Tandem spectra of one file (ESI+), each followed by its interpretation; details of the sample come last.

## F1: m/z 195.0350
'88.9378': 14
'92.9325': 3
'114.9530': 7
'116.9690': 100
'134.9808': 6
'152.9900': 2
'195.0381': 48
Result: Likely inorganic or metal-containing ion. Observed at 82 s.

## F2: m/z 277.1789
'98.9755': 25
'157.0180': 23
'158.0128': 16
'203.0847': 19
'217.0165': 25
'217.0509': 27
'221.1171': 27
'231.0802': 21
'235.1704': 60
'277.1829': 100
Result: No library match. Formula: undetermined. Neutral losses: C2H2O to 235.1704, C4H8 to 221.1171. Observed at 64 s.

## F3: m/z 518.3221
'86.0977': 1
'146.9823': 8 (C2H5NaO4P+)
'313.2736': 14 (C19H37O3+)
'335.2507': 1
'459.2463': 30 (C21H41NaO7P+ (C3H9N lost))
'516.6508': 1
'518.3198': 100 (C24H50NNaO7P+ (precursor))
Result: A weak lead: LPC 16:0, C24H50NO7P, [M+Na]+. Observed at 90 s.

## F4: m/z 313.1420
'65.0433': 7
'91.0553': 81 (C7H7+)
'149.0236': 100 (C8H5O3+)
'205.0838': 24
'239.0744': 9
'253.1411': 9
'271.9349': 9
'295.2279': 12
'296.2379': 12
'313.1427': 26 (C19H21O4+ (precursor))
Result: [M+H]+ of C19H20O4; probably Benzyl butyl phthalate, CCCCOC(=O)c1ccccc1C(=O)OCc1ccccc1 or a near isomer. This scan alone may not settle the call. Observed at 58 s.
Ranked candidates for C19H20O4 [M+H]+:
  Benzyl butyl phthalate, CCCCOC(=O)c1ccccc1C(=O)OCc1ccccc1, p=80%
  not listed, p=20%

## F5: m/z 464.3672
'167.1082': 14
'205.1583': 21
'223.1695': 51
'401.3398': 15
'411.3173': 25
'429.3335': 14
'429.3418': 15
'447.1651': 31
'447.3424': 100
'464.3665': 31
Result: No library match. Formula: undetermined. Neutral losses: NH3 to 447.3424, H2O + NH3 to 429.3335. Observed at 98 s.

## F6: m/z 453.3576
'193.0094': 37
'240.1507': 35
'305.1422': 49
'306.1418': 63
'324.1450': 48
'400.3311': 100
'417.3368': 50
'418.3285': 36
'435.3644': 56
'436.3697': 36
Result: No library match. Formula: undetermined. Neutral losses: 2 H2O to 417.3368. Observed at 71 s.

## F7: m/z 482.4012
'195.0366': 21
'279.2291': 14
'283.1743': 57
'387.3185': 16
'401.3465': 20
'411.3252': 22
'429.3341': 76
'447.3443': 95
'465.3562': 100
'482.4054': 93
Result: Best ion formula, uncertain: C25H56NO7+. This scan alone may not settle the call. Much of the strong signal is not assigned to this ion. Observed at 61 s.

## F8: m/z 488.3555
'121.0647': 5 (C8H9O+)
'133.0846': 6
'147.0822': 3
'165.0890': 6
'233.1871': 6
'277.2166': 10
'359.2044': 25 (C18H31O7+)
'435.3775': 4
'471.3301': 56 (C26H47O7+ (NH3 lost))
'488.3563': 100 (C26H50NO7+ (precursor))
Result: C26H50NO7+; most likely C26H46O7 as [M+NH4]+. No structure assigned. This scan alone may not settle the call. Observed at 73 s.
Ranked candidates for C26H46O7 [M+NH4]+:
  CC(C)(C)CC(C)(C)c1ccc(OCCOCCOCCOCCOCCOCCO)cc1, p=47%
  not listed, p=53%

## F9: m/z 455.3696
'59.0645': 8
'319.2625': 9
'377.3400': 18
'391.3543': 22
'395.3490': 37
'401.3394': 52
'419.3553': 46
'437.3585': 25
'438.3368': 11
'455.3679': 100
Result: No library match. Formula: undetermined. Neutral losses: 3 H2O to 401.3394, C2H4O2 to 395.3490, CH2O2 + H2O to 391.3543. Observed at 82 s.

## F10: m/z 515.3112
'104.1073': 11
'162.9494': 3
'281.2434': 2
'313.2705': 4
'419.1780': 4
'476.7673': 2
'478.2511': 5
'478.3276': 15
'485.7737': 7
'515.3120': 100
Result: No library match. Formula: undetermined. By mass alone: 104.1073 C5H14NO+. Commonly read as 104.1073 (choline), though other structures fit. Observed at 99 s.

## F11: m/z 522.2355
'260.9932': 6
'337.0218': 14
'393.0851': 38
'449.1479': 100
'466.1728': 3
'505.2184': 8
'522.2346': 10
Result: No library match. Ranked ion formulas (unconfirmed): C23H40NO10S+ (90% of fragment height). Observed at 55 s.

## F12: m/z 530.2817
'245.2281': 10 (C18H29+)
'263.2383': 14 (C18H31O+)
'281.2478': 50 (C18H33O2+)
'299.2553': 23
'317.2660': 35
'389.2676': 80 (C24H37O4+)
'477.3980': 10
'479.1831': 20
'513.4145': 10
'530.2886': 100 (C26H45NO8P+ (precursor))
Result: Best ion formula, uncertain: C26H45NO8P+. This scan alone may not settle the call. Observed at 86 s.

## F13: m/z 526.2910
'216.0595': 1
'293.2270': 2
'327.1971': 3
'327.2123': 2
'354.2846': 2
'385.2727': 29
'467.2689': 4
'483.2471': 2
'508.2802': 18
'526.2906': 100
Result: Ion formula C27H45NO7P+; adduct and structure open. Observed at 83 s.

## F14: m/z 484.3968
'291.2286': 12
'337.2272': 11
'389.3387': 19
'403.3518': 42
'413.3414': 38 (C28H45O2+ (H9NO3 lost))
'421.3690': 27 (C27H49O3+ (CH5NO2 lost))
'431.3503': 79 (C28H47O3+ (2 H2O + NH3 lost))
'449.3616': 78 (C28H49O4+ (H2O + NH3 lost))
'467.3712': 100 (C28H51O5+ (NH3 lost))
'484.3913': 46
Result: Best ion formula, uncertain: C28H54NO5+. Observed at 71 s.

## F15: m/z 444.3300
'121.0646': 10 (C8H9O+)
'133.0869': 10
'165.0916': 9 (C10H13O2+)
'209.1166': 8 (C12H17O3+)
'233.1891': 7 (C16H25O+ (*CCOc1ccc(C(C)(C)CC(C)(C)C)cc1))
'277.2143': 9
'315.1805': 61 (C16H27O6+ (*c1ccc(OCCOCCOCCOCCOCCO)cc1))
'391.3190': 6
'427.3037': 91 (C24H43O6+ (NH3 lost))
'444.3316': 100 (C24H46NO6+ (precursor))
Result: [M+NH4]+ of C24H42O6, probably CC(C)(C)CC(C)(C)c1ccc(OCCOCCOCCOCCOCCO)cc1. Observed at 73 s.
Ranked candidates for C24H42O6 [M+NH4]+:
  CC(C)(C)CC(C)(C)c1ccc(OCCOCCOCCOCCOCCO)cc1, p=73%
  CCCCCC(C)(C)c1ccc(OCCOCCOCCOCCOCCO)cc1, p=5%
  not listed, p=22%

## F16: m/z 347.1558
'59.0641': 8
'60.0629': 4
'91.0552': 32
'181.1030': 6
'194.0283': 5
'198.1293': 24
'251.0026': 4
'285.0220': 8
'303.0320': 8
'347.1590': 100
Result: Ion formula C22H23N2S+; adduct and structure open. This scan alone may not settle the call. Observed at 60 s.

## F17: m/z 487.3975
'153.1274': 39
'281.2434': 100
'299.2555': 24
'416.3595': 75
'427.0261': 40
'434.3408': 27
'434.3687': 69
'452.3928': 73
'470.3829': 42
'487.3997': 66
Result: Best ion formula, uncertain: C28H55O6+. Observed at 71 s.

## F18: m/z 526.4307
'89.0607': 6
'133.0881': 8
'249.1844': 6 (C16H25O2+)
'327.2005': 38 (C14H31O8+)
'468.2981': 6
'491.3670': 7
'491.3847': 11
'509.3689': 4
'509.4144': 16
'526.4288': 100 (C27H60NO8+ (precursor))
Result: Ion formula C27H60NO8+; adduct and structure open. This scan alone may not settle the call. Observed at 69 s.

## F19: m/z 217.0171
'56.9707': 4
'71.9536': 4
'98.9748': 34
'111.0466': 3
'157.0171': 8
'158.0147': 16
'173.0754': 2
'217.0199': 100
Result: Probably not a sample metabolite as such: iron adduct ion, FeC10H11NO+. Observed at 62 s.

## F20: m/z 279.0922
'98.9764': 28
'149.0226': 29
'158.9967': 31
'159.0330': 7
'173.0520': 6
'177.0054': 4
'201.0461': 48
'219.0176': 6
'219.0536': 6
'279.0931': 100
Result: [M+H]+ of C18H15OP: Triphenylphosphine oxide, O=P(c1ccccc1)(c1ccccc1)c1ccccc1, or an isomer much like it. Observed at 62 s.

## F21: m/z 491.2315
'117.0108': 5
'147.0206': 4 (C5H8O3P+)
'165.0315': 8 (C5H10O4P+)
'183.0418': 15
'229.0022': 37 (C5H11O6P2+)
'379.1066': 8 (C15H25O7P2+)
'417.1578': 3
'435.1671': 100 (C19H33O7P2+ (C4H8 lost))
'491.2333': 11 (C23H41O7P2+ (precursor))
Result: Best ion formula, uncertain: C23H41O7P2+. Observed at 117 s.

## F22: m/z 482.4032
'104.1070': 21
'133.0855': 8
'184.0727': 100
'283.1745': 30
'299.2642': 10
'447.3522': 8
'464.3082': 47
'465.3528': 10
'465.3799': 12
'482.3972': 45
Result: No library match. Formula: undetermined. Neutral losses: NH3 to 465.3799. By mass alone: 104.1070 C5H14NO+. Commonly read as 104.1070 (choline), though other structures fit. Observed at 83 s.

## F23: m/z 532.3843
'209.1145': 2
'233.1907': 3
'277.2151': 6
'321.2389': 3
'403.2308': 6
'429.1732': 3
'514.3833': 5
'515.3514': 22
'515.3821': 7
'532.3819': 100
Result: Ion formula C28H54NO8+; adduct and structure open. This scan alone may not settle the call. Observed at 72 s.

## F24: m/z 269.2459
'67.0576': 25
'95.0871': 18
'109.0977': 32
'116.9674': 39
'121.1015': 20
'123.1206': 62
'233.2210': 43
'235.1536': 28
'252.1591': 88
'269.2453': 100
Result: Best ion formula, uncertain: C17H33O2+. Observed at 67 s.

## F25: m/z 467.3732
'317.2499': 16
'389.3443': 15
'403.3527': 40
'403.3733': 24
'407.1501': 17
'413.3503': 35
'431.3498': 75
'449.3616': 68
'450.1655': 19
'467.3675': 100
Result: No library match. Formula: undetermined. Observed at 58 s.

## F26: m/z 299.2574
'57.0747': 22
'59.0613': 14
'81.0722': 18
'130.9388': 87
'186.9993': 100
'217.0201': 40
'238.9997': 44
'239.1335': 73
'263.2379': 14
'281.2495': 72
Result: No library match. Formula: undetermined. Neutral losses: H2O to 281.2495, 2 H2O to 263.2379. By mass alone: 59.0613 C2H7N2+. Observed at 62 s.

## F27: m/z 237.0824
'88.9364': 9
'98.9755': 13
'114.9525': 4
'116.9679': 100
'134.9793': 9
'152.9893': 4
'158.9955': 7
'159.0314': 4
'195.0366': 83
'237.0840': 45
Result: Probably not a sample metabolite as such: calcium adduct ion, CaC8H21O3S+. Observed at 70 s.

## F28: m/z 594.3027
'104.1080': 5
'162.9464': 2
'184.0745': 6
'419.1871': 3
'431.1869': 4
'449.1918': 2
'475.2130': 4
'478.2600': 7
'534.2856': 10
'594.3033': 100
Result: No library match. Ranked ion formulas (unconfirmed): C29H49NNaO8S+ (95% of fragment height). Neutral losses: C2H4O2 to 534.2856. By mass alone: 104.1080 C5H14NO+. Commonly read as 104.1080 (choline), though other structures fit. Observed at 108 s.

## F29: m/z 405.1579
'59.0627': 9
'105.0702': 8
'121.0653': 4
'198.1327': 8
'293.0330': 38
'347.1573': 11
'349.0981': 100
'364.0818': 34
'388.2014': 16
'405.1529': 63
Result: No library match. Formula: undetermined. Neutral losses: C4H8 to 349.0981. By mass alone: 105.0702 C8H9+. Observed at 63 s.

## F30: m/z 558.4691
'189.1641': 21 (C14H21+)
'207.1744': 19 (C14H23O+)
'263.2364': 15 (C18H31O+)
'281.2472': 100 (C18H33O2+)
'299.2594': 37 (C18H35O3+)
'317.2670': 70 (C18H37O4+)
'505.4216': 22
'523.4299': 55
'541.4440': 49 (C32H61O6+ (NH3 lost))
'558.4670': 29 (C32H64NO6+ (precursor))
Result: Best ion formula, uncertain: C32H64NO6+. Observed at 107 s.

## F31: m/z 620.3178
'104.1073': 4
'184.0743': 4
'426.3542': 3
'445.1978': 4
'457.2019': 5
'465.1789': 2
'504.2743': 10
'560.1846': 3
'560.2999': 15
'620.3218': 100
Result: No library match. Formula: undetermined. Neutral losses: C2H4O2 to 560.2999. By mass alone: 104.1073 C5H14NO+. Commonly read as 104.1073 (choline), though other structures fit. Observed at 113 s.

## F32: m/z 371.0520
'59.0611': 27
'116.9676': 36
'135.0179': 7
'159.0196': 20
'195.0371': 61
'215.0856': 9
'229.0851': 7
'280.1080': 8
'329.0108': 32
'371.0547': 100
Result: Likely metal adduct ion. This scan alone may not settle the call. Observed at 82 s.

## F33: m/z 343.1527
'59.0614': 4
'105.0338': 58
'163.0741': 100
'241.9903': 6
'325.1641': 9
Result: Ion formula C20H23O5+; adduct and structure open. This scan alone may not settle the call. Observed at 62 s.

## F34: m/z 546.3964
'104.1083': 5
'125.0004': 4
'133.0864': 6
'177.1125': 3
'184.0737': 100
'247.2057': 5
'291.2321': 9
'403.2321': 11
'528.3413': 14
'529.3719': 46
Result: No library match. Formula: undetermined. Neutral losses: NH3 to 529.3719. By mass alone: 133.0864 C6H13O3+. Observed at 91 s.

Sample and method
Organism: Homo sapiens
Material: fasted plasma
Clinical group: bipolar disorder (type I)
Method: positive mode QTOF
Dataset: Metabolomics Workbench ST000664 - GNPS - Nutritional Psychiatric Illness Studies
